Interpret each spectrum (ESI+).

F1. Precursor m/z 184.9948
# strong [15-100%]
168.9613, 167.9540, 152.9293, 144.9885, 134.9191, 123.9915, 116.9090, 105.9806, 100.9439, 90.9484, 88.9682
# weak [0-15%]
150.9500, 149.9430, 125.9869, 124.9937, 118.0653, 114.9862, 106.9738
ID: Likely inorganic or metal-containing ion. A better scan would help confirm this. Elutes at 85 s.

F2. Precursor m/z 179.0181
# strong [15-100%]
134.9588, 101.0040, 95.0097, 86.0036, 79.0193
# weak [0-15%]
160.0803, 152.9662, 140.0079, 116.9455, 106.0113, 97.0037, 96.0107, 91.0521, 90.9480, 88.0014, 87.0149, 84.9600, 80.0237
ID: Ranked ion formulas (unconfirmed): C4H2F3N4O+ 0.20. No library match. Elutes at 86 s.

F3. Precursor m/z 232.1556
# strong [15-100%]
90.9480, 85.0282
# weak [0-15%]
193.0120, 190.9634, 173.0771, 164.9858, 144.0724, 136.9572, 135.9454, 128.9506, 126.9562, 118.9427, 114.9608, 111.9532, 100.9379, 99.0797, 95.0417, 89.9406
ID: Best ion formula, uncertain: C11H22NO4+. Elutes at 90 s.
Assigned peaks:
- 85.0282: C4H5O2+
- 99.0797: C6H11O+

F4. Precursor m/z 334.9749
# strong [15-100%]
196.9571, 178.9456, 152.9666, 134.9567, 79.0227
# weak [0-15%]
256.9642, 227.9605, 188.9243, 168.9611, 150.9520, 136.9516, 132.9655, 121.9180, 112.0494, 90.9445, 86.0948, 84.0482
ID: Likely inorganic or metal-containing ion. Elutes at 81 s.

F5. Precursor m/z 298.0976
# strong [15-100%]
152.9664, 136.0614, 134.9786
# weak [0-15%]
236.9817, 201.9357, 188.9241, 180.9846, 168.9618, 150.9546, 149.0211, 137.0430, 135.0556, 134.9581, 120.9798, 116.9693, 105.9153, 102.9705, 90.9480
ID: Tentatively 5'-methylthioadenosine, CSCC1OC(n2cnc3c(N)ncnc32)C(O)C1O or a related isomer (C11H15N5O3S, [M+H]+). Elutes at 84 s.
Assigned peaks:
- 135.0556: C7H7N2O+
- 136.0614: C5H6N5+
- 137.0430: C8H9S+
Possible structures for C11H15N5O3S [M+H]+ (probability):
- 5'-methylthioadenosine, CSCC1OC(n2cnc3c(N)ncnc32)C(O)C1O 35%
- not listed 65%

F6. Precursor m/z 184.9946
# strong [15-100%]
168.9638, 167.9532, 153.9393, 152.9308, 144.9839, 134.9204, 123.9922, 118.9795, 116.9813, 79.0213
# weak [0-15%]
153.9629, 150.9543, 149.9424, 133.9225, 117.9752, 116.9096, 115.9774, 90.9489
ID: Likely inorganic or metal-containing ion. A better scan would help confirm this. Elutes at 91 s.

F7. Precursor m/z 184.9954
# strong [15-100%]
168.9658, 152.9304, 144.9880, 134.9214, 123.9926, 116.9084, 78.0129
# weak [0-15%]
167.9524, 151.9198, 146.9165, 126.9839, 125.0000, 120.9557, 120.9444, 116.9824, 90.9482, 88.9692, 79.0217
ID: Likely inorganic or metal-containing ion. A better scan would help confirm this. Elutes at 82 s.

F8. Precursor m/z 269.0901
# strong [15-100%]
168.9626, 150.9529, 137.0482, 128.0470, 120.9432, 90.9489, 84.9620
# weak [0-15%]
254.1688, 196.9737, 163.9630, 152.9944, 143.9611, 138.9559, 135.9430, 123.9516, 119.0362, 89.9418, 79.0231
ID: Best ion formula, uncertain: C10H13N4O5+. A better scan would help confirm this. Some main peaks are unassigned, so the spectrum may be mixed. Elutes at 86 s.

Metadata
Sample origin: Mus musculus
Acquired on: maXis
Preparation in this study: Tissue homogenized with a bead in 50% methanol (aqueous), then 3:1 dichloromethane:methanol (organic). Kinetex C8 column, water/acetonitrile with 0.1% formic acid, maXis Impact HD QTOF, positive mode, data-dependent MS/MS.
Sample metadata: material: footpad tissue
Study: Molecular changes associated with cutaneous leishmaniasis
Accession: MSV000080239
